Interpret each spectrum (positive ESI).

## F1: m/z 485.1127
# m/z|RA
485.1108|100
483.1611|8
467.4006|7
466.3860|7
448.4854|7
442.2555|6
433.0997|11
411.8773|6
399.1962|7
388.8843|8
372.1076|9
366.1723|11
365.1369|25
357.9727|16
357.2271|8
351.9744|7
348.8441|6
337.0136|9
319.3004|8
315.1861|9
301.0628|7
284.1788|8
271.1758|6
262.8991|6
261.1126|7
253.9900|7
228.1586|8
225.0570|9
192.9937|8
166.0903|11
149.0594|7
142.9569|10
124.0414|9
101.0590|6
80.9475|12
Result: Composition C23H21F3N2NaO3S+; not identified further. This ion alone may not settle the call. RT = 6.9 min

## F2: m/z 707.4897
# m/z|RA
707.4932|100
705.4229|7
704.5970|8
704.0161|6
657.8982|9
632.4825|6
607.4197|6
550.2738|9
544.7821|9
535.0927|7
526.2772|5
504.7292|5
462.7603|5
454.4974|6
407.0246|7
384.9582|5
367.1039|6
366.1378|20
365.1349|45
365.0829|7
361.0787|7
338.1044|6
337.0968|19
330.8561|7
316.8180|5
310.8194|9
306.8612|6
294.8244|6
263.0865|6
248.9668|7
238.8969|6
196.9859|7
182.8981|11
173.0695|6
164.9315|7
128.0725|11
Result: Ion formula probably C35H72NaO12+. This ion alone may not settle the call. RT = 6.7 min

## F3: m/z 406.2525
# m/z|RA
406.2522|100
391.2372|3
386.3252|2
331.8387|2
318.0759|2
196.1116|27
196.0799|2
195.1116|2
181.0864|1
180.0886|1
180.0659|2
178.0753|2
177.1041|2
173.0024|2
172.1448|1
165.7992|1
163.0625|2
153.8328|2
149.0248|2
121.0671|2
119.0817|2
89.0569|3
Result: Likely formula C30H31N ([M+H]+, ion C30H32N+). RT = 7.8 min.
Ranked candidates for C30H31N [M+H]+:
  44% diAMS, CC(C)(c1ccccc1)c1ccc(Nc2ccc(C(C)(C)c3ccccc3)cc2)cc1
  56% something else
Peak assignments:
  196.1116 = C14H14N+
  406.2522 = C30H32N+ precursor

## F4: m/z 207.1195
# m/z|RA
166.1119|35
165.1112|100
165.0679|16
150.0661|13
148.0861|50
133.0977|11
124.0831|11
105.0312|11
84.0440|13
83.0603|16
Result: Low-mass fragments fit 84.0440 C4H6NO+. RT = 7.7 min

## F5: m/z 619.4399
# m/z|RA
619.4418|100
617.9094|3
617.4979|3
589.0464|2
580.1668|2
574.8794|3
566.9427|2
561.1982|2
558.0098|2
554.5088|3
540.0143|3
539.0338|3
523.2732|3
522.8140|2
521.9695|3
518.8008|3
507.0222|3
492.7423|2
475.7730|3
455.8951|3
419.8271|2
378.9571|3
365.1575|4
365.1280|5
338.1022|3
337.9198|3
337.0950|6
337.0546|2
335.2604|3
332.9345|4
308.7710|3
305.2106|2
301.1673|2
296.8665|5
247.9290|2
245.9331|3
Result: Ion formula probably C31H64NaO10+. This ion alone may not settle the call. RT = 6.7 min

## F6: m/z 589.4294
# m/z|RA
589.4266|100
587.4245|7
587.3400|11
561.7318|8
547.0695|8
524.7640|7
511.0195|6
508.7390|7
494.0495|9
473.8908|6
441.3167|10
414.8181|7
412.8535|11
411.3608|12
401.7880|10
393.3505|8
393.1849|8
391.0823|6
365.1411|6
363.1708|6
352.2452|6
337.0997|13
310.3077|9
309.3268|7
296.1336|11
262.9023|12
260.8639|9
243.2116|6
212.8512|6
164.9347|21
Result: Ion formula probably C30H62NaO9+. This ion alone may not settle the call. RT = 7.1 min

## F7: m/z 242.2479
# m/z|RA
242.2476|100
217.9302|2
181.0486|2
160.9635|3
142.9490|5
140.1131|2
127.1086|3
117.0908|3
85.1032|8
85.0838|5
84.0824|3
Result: Composition C15H32NO+; not identified further. A better scan would help confirm this. RT = 7.5 min

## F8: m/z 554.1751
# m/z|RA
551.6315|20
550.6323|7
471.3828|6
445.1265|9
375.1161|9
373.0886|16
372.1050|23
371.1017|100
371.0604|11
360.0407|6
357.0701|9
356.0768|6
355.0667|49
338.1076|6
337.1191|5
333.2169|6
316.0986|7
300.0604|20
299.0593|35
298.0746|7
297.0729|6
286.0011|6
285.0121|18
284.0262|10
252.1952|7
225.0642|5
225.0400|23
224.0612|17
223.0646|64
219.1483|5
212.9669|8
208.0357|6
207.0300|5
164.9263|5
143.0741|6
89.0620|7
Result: Likely siloxane background ion. RT = 7.6 min

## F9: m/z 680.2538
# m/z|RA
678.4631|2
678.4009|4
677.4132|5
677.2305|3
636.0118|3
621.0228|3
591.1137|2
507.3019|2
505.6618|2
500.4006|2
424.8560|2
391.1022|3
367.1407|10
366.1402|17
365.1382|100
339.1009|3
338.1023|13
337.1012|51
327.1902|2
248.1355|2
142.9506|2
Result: Tentative formulas, best first: C32H42NO15+, score 0.50. The first would be C32H38O15 as [M+NH4]+. RT = 6.9 min

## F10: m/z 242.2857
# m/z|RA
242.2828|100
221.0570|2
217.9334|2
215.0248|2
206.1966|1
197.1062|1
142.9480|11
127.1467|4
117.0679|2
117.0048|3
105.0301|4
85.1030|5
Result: Ion formula probably C16H36N+. A better scan would help confirm this. RT = 6.8 min

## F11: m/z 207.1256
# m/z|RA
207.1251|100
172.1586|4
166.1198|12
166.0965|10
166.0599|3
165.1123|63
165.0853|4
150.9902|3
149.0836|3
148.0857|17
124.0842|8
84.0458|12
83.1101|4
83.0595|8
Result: Not annotated. RT = 7.7 min

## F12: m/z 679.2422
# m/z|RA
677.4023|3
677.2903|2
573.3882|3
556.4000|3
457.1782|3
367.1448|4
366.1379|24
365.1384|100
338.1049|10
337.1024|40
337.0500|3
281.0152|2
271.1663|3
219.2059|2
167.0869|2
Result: Ion formula probably C35H35N8O5S+. A better scan would help confirm this. RT = 7.3 min.
Ranked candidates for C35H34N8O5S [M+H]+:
  18% [C-]#[N+]C(=Cc1cc2c(s1)-c1ccc(N(C)CCOC(=O)NCc3ccc(COc4nc(N)nc5nc[nH]c45)cc3)cc1C2(C)C)C(=O)OC
  10% COC(=O)C(C#N)=Cc1cc2c(s1)-c1ccc(N(C)CCOC(=O)NCc3ccc(COc4nc(N)nc5nc[nH]c45)cc3)cc1C2(C)C
  72% something else

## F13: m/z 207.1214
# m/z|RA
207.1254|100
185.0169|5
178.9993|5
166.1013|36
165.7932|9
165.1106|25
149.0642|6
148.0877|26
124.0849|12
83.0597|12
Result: Mass differences fit C2H2O to 165.1106. Low-mass fragments fit 83.0597 C4H7N2+. RT = 6.9 min

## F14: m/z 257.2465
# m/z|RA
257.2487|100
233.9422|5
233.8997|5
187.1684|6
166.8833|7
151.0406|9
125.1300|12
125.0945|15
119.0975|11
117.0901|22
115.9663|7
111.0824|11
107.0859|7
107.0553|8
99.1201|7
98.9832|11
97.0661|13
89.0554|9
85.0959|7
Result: Composition C16H33O2+; not identified further. A better scan would help confirm this. RT = 7.5 min

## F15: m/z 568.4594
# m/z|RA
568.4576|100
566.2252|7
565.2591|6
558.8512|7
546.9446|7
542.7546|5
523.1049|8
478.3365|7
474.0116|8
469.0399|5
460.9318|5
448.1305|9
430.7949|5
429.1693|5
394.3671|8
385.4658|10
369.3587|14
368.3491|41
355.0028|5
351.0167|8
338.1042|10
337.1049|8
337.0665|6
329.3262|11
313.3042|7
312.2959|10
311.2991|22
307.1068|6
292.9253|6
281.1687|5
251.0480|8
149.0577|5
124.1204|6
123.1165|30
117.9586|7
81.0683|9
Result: Ion formula probably C33H62NO6+. A better scan would help confirm this. RT = 7.2 min

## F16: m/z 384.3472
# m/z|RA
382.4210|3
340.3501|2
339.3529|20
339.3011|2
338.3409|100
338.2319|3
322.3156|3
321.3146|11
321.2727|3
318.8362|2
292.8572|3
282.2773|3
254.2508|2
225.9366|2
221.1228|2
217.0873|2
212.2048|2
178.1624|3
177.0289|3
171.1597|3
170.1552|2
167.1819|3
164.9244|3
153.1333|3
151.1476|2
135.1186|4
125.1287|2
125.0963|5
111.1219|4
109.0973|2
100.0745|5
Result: Tentatively 4-hydroxy-1-octadecylpyrrolidine-2-carboxylic acid, CCCCCCCCCCCCCCCCCCN1CC(O)CC1C(=O)O or a related isomer (C23H45NO3, [M+H]+). A better scan would help confirm this. RT = 7.6 min.
Ranked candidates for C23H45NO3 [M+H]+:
  13% 4-hydroxy-1-octadecylpyrrolidine-2-carboxylic acid, CCCCCCCCCCCCCCCCCCN1CC(O)CC1C(=O)O
  87% something else
Peak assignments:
  125.0963 = C8H13O+
  321.3146 = C22H41O+
  338.3409 = C22H44NO+

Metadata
MS platform: maXis
Study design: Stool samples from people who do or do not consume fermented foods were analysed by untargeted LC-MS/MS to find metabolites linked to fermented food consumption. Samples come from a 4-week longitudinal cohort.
Run type: blank
Title: Danone fermentation study
Keywords: fecal, fermentation, fermented foods
MassIVE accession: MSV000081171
